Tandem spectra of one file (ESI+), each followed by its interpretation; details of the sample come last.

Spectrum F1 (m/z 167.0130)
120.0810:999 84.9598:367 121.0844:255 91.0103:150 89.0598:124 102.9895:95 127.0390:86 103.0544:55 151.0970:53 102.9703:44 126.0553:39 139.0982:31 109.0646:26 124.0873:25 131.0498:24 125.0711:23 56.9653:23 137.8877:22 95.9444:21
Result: Unassigned. Observed at 1.8 min.

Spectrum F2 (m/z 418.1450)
102.0550:999[C4H8NO2+] 148.0608:622[C5H10NO4+] 84.0445:363[C4H6NO+] 130.0502:363[C5H8NO3+] 86.0966:156[C5H12N+] 70.0655:150[C4H8N+] 241.0818:88[C10H13N2O5+ loss of C6H11NO5] 129.1023:61[C6H13N2O+] 84.0808:47[C5H10N+] 213.0879:46[C9H13N2O4+] 143.1186:44[C7H15N2O+] 185.1647:43[C10H21N2O+] 114.0553:40 252.8366:39 227.0360:38 73.9442:35 128.1634:35
Result: Likely formula C16H23N3O10 ([M+H]+, ion C16H24N3O10+). Observed at 1.9 min.

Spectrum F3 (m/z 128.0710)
82.0653:999[C5H8N+ loss of CH2O2] 128.0709:709[C6H10NO2+ precursor] 88.0757:487 70.0654:95[C4H8N+ loss of C2H2O2] 86.0065:74 100.0757:57[C5H10NO+ loss of CO] 55.0547:54[C4H7+ loss of C2H3NO2] 83.0686:53 86.0602:50[C4H8NO+ loss of C2H2O] 111.9686:42
Result: Likely formula C6H9NO2 ([M+H]+, ion C6H10NO2+). Class: Carboxylic acids and derivatives. Observed at 1.9 min.
Structure candidates for C6H9NO2 [M+H]+, most likely first: 10% 2,3,4,5-tetrahydropyridine-2-carboxylic acid, O=C(O)C1CCCC=N1 | 6% 4-methyl-2,3-dihydro-1H-pyrrole-2-carboxylic acid, CC1=CNC(C(=O)O)C1 | 84% not listed

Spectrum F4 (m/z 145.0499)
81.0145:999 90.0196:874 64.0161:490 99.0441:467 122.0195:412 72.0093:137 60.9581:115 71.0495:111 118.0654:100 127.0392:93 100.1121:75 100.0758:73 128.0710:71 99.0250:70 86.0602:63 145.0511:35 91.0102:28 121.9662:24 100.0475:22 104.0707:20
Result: The ion is C6H9O4+. Some main peaks are unassigned, so the spectrum may be mixed. Observed at 1.9 min.

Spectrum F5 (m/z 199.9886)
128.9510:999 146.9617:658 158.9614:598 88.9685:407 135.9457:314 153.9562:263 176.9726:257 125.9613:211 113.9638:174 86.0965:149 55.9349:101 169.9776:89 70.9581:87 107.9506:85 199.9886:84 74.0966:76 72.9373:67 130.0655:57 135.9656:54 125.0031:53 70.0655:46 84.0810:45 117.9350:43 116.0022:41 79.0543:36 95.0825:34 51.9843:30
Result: Likely inorganic or metal-containing ion. Observed at 1.9 min.

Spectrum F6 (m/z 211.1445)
141.1026:999[C7H13N2O+ loss of C4H6O] 211.1443:672[C11H19N2O2+ precursor] 84.9598:512 85.0397:233[C3H5N2O+ loss of C8H14O] 86.0965:204[C5H12N+ loss of C6H7NO2] 143.9970:188 147.9694:124 170.9851:117 171.1129:112[C8H15N2O2+ loss of C3H4] 70.0654:112[C4H8N+ loss of C7H11NO2] 147.0311:107 170.1006:104 169.0972:100[C8H13N2O2+ loss of C3H6] 88.9527:81 113.1078:80[C6H13N2+ loss of C5H6O2] 96.0807:63[C6H10N+ loss of C5H9NO2] 195.1234:61 124.0765:61[C7H10NO+ loss of C4H9NO] 129.9591:59 113.0345:58[C4H5N2O2+ loss of C7H14] 110.0715:57 125.9867:54 102.9703:51 167.0130:49 69.0701:47[C5H9+ loss of C6H10N2O2] 62.9117:41
Result: Likely formula C11H18N2O2 ([M+H]+, ion C11H19N2O2+). Observed at 1.9 min.

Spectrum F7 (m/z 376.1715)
86.0965:999[C5H12N+] 132.1023:756[C6H14NO2+] 181.0611:247[C8H9N2O3+ loss of C7H17NO5] 227.0662:174[C9H11N2O5+ loss of C6H15NO3] 84.0445:165[C4H6NO+] 199.0719:164[C8H11N2O4+ loss of C7H15NO4] 102.0551:105[C4H8NO2+] 247.1289:103[C10H19N2O5+ loss of C5H7NO3] 201.1241:86[C9H17N2O3+ loss of C6H9NO5] 88.0394:75[C3H6NO2+] 245.0768:62[C9H13N2O6+ loss of C6H13NO2] 133.1055:58 312.1558:56[C14H22N3O5+ loss of CH2O2 + H2O] 217.0821:56[C8H13N2O5+ loss of C7H13NO3] 87.0998:51 139.0507:49[C6H7N2O2+] 155.0816:48[C7H11N2O2+] 294.1449:35 69.0702:31 187.1082:28 182.0650:28 183.1133:27 212.0923:26 200.0755:26
Result: Tentatively Glu-Asp-Ile, CCC(C)C(NC(=O)C(CC(=O)O)NC(=O)C(N)CCC(=O)O)C(=O)O or a related isomer (C15H25N3O8, [M+H]+). Class: Polypeptides. Observed at 2.0 min.
Structure candidates for C15H25N3O8 [M+H]+, most likely first: 28% Glu-Asp-Ile, CCC(C)C(NC(=O)C(CC(=O)O)NC(=O)C(N)CCC(=O)O)C(=O)O | 5% Glu-Asp-Leu, CC(C)CC(NC(=O)C(CC(=O)O)NC(=O)C(N)CCC(=O)O)C(=O)O | 67% not listed

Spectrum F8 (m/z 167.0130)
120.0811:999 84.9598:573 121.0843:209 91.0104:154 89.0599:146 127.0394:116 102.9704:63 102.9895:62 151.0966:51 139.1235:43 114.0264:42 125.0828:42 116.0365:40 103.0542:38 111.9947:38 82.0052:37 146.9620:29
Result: Unknown. Observed at 2.0 min.

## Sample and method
Organism: Staphylococcus aureus
MS platform: Q Exactive
Preparation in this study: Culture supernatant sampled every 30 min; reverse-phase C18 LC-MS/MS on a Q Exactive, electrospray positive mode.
Medium: RPMI + 10% LB
Strain: USA300
Material: culture supernatant
Time: 90 min
Method: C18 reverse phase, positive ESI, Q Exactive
Title: U01 Staphylococcus Aureus USA300 Orbitrap Tandem MS
MassIVE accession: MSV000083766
